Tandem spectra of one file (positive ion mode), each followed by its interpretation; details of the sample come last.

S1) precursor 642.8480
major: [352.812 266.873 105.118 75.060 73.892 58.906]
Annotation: Reads as inorganic or metal-containing ion. Retention time: 21 s. CE 55.

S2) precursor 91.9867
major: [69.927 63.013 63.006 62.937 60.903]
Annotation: Reads as inorganic or metal-containing ion. Retention time: 23 s. CE 55.

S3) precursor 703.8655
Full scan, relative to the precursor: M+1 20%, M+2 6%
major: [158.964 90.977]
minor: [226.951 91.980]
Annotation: Reads as salt cluster ion (C2H17NO17SNa15+). Retention time: 49 s. CE 55.

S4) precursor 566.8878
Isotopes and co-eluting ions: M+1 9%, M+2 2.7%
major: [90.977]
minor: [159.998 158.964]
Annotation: Reads as salt cluster ion (C8O8F12Na5+). Retention time: 53 s. CE 55.

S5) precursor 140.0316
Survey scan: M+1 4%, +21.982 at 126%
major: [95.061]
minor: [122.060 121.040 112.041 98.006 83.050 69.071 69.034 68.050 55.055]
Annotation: Not annotated. Retention time: 55 s. CE 55.

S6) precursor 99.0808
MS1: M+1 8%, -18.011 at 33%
major: [81.070 [C6H9+] 79.055 72.045]
minor: [99.081 [C6H11O+ precursor] 82.074 82.029 57.034 [C3H5O+] 55.055 [C4H7+] 55.019 [C3H3O+] 53.039 [C4H5+]]
Annotation: Likely formula C6H10O ([M+H]+, ion C6H11O+). Retention time: 57 s. CE 55.
Ranked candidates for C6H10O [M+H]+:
  Cyclohexanone, O=C1CCCCC1: 0.25
  3-methylcyclopentanone, CC1CCC(=O)C1: 0.08
  4-hexen-3-one, CC=CC(=O)CC: 0.07
  not listed: 0.60

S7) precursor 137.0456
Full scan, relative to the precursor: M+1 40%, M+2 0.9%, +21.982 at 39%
major: [137.046]
minor: [120.039 119.035 110.035 95.086 94.040 93.070 91.055 81.070 55.019]
Annotation: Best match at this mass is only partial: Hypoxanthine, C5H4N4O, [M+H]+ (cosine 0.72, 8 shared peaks). Neutral losses: H2O to 119.035, HCN to 110.035, HNCO to 94.040. Small ions: 119.035 C5H3N4+, 110.035 C4H4N3O+, 94.040 C4H4N3+, 91.055 C7H7+. Possible markers: 91.055 (benzyl or tropylium). Retention time: 58 s. CE 55.

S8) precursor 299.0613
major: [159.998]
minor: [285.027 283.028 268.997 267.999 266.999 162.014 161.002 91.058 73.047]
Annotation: Ranked ion formulas (unconfirmed): C12H16N2O3PS+ (score 0.21, explains 51%); C13H16ClN2O2S+ (score 0.12, explains 41%). The spectrum may be mixed. Retention time: 60 s. CE 55.

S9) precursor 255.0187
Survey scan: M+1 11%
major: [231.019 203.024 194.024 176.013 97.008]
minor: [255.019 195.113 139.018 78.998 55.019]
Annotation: No confident match or formula. Retention time: 64 s. CE 55.

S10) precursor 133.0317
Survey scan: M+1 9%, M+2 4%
major: [69.034 [C4H5O+]]
minor: [133.032 [C5H9O2S+ precursor] 105.070 105.037 [C4H9OS+] 77.006 70.037 62.991 53.003]
Annotation: Ion formula probably C5H9O2S+. Retention time: 66 s. CE 55.
Ranked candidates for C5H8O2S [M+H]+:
  methylsulfanyl 2-methylprop-2-enoate, C=C(C)C(=O)OSC: 0.37
  not listed: 0.63

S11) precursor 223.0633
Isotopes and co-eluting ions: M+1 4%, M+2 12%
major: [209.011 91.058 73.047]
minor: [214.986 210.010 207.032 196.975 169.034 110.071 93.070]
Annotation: Small ions: 110.071 C5H8N3+, 93.070 C7H9+. Retention time: 69 s. CE 55.

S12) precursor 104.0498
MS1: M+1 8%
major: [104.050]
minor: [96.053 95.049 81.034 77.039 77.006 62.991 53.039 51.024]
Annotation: Small ions: 77.039 C6H5+. Retention time: 70 s. CE 55.

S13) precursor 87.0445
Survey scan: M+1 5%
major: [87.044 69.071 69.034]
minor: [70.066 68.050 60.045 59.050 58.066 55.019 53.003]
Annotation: Neutral losses: H2O to 69.034, CO to 59.050, CH4O to 55.019. Retention time: 75 s. CE 55.

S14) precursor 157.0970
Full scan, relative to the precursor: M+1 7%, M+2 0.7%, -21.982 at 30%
major: [125.003 106.992 97.008 84.081 [C5H10N+] 83.050 [C5H7O+] 78.998 72.081 [C4H10N+] 55.055 [C4H7+]]
minor: [157.097 [C7H13N2O2+ precursor] 100.076 [C5H10NO+]]
Annotation: Likely formula C7H12N2O2 ([M+H]+, ion C7H13N2O2+). Class: Carboxylic acids and derivatives. Retention time: 78 s. CE 55.
Ranked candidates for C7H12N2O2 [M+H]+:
  CC(C)C1NC(=O)CNC1=O: 0.09
  3-propylpiperazine-2,5-dione, CCCC1NC(=O)CNC1=O: 0.04
  not listed: 0.87

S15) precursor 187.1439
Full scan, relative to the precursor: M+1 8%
major: [114.091 [C6H12NO+] 112.100 97.089 97.076 [C5H9N2+] 74.061 [C3H8NO+]]
minor: [96.081 [C6H10N+] 62.061 [C2H8NO+] 59.050 [C3H7O+] 56.050 [C3H6N+] 55.055 [C4H7+]]
Annotation: Likely formula C9H18N2O2 ([M+H]+, ion C9H19N2O2+). Retention time: 87 s. CE 55.
Ranked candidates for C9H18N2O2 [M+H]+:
  CC1(C)CC(=NO)CC(C)(C)N1O: 0.25
  5-ethyl-3-hydroxy-2,2,4,4-tetramethyl-1-oxidoimidazol-1-ium, CCC1=[N+]([O-])C(C)(C)N(O)C1(C)C: 0.11
  3-hydroxy-2,2,4,4,6-pentamethyl-1-oxido-5H-pyrimidin-1-ium, CC1=[N+]([O-])C(C)(C)N(O)C(C)(C)C1: 0.07
  CC1=[N+]([O-])C(C)C(C)N(O)C1(C)C: 0.05
  not listed: 0.52

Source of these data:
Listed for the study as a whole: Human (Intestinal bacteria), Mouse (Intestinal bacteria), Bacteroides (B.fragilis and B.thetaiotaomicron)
Instrument: Thermo Q-Exactive HF
Treatment: 13C-labelled inulin tracer
Time: 24 h
Material: culture medium supernatant
Method: Fmoc-derivatization-LC-HRMS
Study: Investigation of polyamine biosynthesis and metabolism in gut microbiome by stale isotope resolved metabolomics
